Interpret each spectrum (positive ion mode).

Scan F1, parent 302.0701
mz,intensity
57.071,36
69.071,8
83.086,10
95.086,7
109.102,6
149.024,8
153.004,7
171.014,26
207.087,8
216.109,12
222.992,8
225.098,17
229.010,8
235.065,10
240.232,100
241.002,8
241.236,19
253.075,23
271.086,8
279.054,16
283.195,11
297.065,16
Low-mass fragments fit 109.102 C8H13+, 95.086 C7H11+, 83.086 C6H11+, 69.071 C5H9+, 57.071 C4H9+. Eluted at 32.4 min.

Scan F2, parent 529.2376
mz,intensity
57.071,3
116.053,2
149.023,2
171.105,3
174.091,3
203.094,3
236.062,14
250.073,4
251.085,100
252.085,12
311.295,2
Ranked ion formulas (unconfirmed): C28H37N2O6S+ (score 0.27, explains 88%). Eluted at 32.4 min.

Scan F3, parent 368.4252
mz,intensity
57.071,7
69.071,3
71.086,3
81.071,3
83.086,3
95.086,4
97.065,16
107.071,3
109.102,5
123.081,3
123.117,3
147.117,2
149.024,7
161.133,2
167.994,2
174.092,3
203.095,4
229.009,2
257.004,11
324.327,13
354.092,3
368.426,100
Low-mass fragments fit 161.133 C12H17+, 147.117 C11H15+, 123.117 C9H15+, 109.102 C8H13+, 107.071 C4H11O3+, 97.065 C6H9O+, 95.086 C7H11+, 83.086 C6H11+, 81.071 C6H9+, 71.086 C5H11+, 69.071 C5H9+, 57.071 C4H9+. Eluted at 32.5 min.

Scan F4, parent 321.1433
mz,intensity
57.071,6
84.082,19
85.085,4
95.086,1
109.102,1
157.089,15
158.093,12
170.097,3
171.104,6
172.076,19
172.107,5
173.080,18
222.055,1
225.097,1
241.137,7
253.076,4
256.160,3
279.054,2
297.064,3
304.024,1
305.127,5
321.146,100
Low-mass fragments fit 158.093 C6H12N3O2+, 109.102 C8H13+, 95.086 C7H11+, 84.082 C5H10N+, 57.071 C4H9+. Commonly read as 84.082 (lysine or pipecolate immonium), though other structures fit. Eluted at 32.5 min.

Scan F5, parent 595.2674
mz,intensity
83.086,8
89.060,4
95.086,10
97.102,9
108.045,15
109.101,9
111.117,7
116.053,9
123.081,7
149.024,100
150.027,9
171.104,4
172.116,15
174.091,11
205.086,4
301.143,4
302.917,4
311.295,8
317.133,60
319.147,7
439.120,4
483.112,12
Low-mass fragments fit 123.081 C8H11O+, 111.117 C8H15+, 109.101 C8H13+, 108.045 C6H6NO+, 97.102 C7H13+, 95.086 C7H11+, 83.086 C6H11+. Eluted at 32.5 min.

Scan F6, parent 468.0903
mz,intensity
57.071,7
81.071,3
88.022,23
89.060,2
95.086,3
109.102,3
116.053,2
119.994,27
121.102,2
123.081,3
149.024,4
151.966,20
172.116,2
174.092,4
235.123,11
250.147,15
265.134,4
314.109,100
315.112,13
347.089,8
Ranked ion formulas (unconfirmed): C19H22N3O7S2+ (score 0.59, explains 97%). The first would be C19H21N3O7S2 as [M+H]+. If C19H22N3O7S2+: main product ions: 235.123 C16H15N2+, 151.966 C2H2NO5S+, 88.022 C3H6NS+, 57.071 C4H9+. Eluted at 32.5 min.

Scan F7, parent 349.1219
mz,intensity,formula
57.071,35,C4H9+
69.046,33,C3H5N2+
70.066,58,C4H8N+
71.086,9,C5H11+
85.102,10,C6H13+
88.022,9,C3H6NS+
116.053,12,C5H10NS+
119.086,10,C9H11+
146.097,9,C10H12N+
149.024,18,C8H5O3+
170.097,33,
171.104,18,
172.076,32,C11H10NO+ (C6H11NO3S lost)
172.116,15,
174.092,100,
175.095,9,
186.092,12,C12H12NO+ (C5H9NO3S lost)
202.087,21,C12H12NO2+ (C5H9NO2S lost)
234.059,41,C12H12NO2S+ (C5H9NO2 lost)
252.069,16,
303.117,29,C16H19N2O2S+ (CH2O2 lost)
349.120,14,C17H21N2O4S+ precursor
Tentatively CN(C)c1cccc2c(S(=O)(=O)N3CCCC3C(=O)O)cccc12 (C17H20N2O4S, [M+H]+). Estimated probability 0.55. Eluted at 32.5 min.
Chance of each structure for C17H20N2O4S [M+H]+: CN(C)c1cccc2c(S(=O)(=O)N3CCCC3C(=O)O)cccc12 (55%) | none of these (45%)

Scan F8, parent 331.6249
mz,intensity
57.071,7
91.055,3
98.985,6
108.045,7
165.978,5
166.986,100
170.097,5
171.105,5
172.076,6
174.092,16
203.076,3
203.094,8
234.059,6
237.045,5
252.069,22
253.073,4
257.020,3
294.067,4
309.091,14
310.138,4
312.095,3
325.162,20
Low-mass fragments fit 108.045 C6H6NO+, 57.071 C4H9+. Eluted at 32.5 min.

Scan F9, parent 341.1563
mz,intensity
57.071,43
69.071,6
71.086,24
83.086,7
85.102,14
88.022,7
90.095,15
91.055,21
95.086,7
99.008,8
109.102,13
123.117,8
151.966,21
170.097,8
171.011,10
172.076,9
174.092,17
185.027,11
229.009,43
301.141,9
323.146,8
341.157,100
Best ion formula, uncertain: C15H26NaO7+. This spectrum alone may not be enough to confirm it. Eluted at 32.5 min.

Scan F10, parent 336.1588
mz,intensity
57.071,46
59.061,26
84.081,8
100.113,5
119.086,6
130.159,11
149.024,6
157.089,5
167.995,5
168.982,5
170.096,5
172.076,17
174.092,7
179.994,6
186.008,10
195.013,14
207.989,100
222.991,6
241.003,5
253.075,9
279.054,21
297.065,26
Low-mass fragments fit 130.159 C8H20N+, 119.086 C9H11+, 100.113 C6H14N+, 84.081 C5H10N+, 59.061 C2H7N2+, 57.071 C4H9+. Eluted at 32.5 min.

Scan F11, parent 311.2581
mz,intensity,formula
57.071,83,C4H9+
69.071,29,C5H9+
71.086,19,C5H11+
81.071,15,C6H9+
83.086,24,C6H11+
85.102,13,C6H13+
95.086,25,C7H11+
97.102,15,C7H13+
109.102,31,C8H13+
121.102,24,C9H13+ (C10H22O3 lost)
123.081,14,C8H11O+ (C11H24O2 lost)
123.117,26,C9H15+ (C10H20O3 lost)
149.024,22,
157.089,19,
165.164,39,C12H21+ (C7H14O3 lost)
170.097,16,
172.076,100,
174.092,46,
234.058,14,
284.032,17,
293.247,15,
297.070,21,
The ion is C19H35O3+. Estimated probability 0.97. Eluted at 32.5 min.

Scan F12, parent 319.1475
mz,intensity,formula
57.071,1,C4H9+
62.908,1,
84.081,8,C5H10N+ tetrahydropyridinium (piperidine type)
157.089,10,C11H11N+•
170.097,1,
171.105,4,
172.076,7,C11H10NO+ (C6H13NOS lost)
173.080,1,
186.008,1,
221.050,1,
222.992,1,
241.137,1,
256.161,1,
279.054,2,
297.064,1,
304.124,3,C16H20N2O2S+•
319.148,100,C17H23N2O2S+ precursor
Likely N,N-dimethyl-5-piperidin-1-ylsulfonylnaphthalen-1-amine, CN(C)c1cccc2c(S(=O)(=O)N3CCCCC3)cccc12 (C17H22N2O2S, [M+H]+). Estimated probability 0.72. Eluted at 32.5 min.
Chance of each structure for C17H22N2O2S [M+H]+: N,N-dimethyl-5-piperidin-1-ylsulfonylnaphthalen-1-amine, CN(C)c1cccc2c(S(=O)(=O)N3CCCCC3)cccc12 (72%) | none of these (28%)

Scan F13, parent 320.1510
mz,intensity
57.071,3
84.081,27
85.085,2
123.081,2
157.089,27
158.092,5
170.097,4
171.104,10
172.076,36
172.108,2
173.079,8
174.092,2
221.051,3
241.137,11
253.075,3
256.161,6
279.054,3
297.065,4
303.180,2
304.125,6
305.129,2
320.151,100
Tentatively N,N-dimethyl-5-piperidin-1-ylsulfonylnaphthalen-1-amine, CN(C)c1cccc2c(S(=O)(=O)N3CCCCC3)cccc12 (C17H22N2O2S, [M+H]+). Class: Naphthalenes. What was isolated is the M+1 isotope of that ion. Estimated probability 0.63. Eluted at 32.5 min.

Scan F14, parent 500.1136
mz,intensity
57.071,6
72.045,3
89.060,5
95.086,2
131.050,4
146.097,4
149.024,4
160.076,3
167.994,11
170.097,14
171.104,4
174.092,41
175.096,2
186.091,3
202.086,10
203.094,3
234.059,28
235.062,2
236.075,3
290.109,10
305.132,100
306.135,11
Low-mass fragments fit 57.071 C4H9+. Eluted at 32.5 min.

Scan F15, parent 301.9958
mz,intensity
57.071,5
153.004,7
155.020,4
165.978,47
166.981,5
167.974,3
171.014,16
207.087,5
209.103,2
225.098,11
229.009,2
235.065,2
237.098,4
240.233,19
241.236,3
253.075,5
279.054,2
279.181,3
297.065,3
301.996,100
Ion C14H9N2S3+, likely [M+H]+ of C14H8N2S3; structure open. What was isolated is the M+1 isotope of that ion. Estimated probability 0.86. Eluted at 32.5 min.

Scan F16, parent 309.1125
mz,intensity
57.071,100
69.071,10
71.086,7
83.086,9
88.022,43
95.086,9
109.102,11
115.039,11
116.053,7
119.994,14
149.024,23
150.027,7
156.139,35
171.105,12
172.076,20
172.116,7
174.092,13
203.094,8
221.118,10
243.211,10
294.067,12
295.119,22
Best ion formula, uncertain: C19H17O4+. Eluted at 32.5 min.

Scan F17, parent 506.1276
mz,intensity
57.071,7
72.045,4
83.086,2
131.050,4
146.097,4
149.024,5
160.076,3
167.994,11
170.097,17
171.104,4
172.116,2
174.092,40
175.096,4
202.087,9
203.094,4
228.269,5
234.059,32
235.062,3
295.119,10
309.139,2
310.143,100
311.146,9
Low-mass fragments fit 57.071 C4H9+. Eluted at 32.5 min.

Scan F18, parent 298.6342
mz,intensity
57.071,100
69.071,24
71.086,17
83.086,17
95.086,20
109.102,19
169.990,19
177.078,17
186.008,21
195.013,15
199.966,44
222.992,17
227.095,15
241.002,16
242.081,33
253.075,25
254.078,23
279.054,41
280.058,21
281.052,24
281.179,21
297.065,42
Low-mass fragments fit 95.086 C7H11+, 83.086 C6H11+, 71.086 C5H11+, 69.071 C5H9+, 57.071 C4H9+. Eluted at 32.5 min.

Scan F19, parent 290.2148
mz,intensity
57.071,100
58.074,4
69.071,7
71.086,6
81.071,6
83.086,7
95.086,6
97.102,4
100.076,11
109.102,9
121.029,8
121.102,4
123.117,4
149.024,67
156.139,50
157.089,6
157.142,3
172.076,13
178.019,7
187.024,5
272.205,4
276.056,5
Low-mass fragments fit 100.076 C5H10NO+, 83.086 C6H11+, 81.071 C6H9+, 71.086 C5H11+, 69.071 C5H9+, 57.071 C4H9+. Eluted at 32.5 min.

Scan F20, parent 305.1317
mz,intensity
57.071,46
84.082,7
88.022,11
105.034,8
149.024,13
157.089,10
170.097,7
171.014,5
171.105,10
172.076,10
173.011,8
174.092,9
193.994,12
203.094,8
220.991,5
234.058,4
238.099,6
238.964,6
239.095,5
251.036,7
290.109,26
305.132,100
Low-mass fragments fit 84.082 C5H10N+, 57.071 C4H9+. Ranked ion formulas (unconfirmed): C16H21N2O2S+ (score 0.17, explains 57%). Eluted at 32.5 min.

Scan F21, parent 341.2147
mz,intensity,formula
57.071,95,C4H9+
69.071,18,C5H9+
71.086,44,C5H11+
83.086,15,C6H11+
85.102,22,C6H13+
88.022,22,
90.095,32,
91.055,53,C7H7+
95.086,23,C7H11+
99.008,12,C4H3O3+
109.102,25,C8H13+
123.117,18,C9H15+
151.966,41,
170.097,17,
171.011,23,C7H7O3S+ (C12H26 lost)
172.076,36,
174.092,48,
185.028,19,C8H9O3S+ (C11H24 lost)
229.009,100,
234.058,14,
323.015,12,
323.147,14,
Best ion formula, uncertain: C19H33O3S+. Estimated probability 0.56. Eluted at 32.5 min.

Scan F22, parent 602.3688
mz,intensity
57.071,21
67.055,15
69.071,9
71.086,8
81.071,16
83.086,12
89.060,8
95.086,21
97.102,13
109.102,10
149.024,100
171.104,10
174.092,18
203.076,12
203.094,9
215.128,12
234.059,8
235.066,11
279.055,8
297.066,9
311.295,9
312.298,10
Low-mass fragments fit 109.102 C8H13+, 97.102 C7H13+, 95.086 C7H11+, 89.060 C4H9O2+, 83.086 C6H11+, 81.071 C6H9+, 71.086 C5H11+, 69.071 C5H9+, 67.055 C5H7+, 57.071 C4H9+. Eluted at 32.5 min.

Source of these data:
Source given for the study: environmental samples
Material: fracking fluid
Method: amino acid targeted analysis
Data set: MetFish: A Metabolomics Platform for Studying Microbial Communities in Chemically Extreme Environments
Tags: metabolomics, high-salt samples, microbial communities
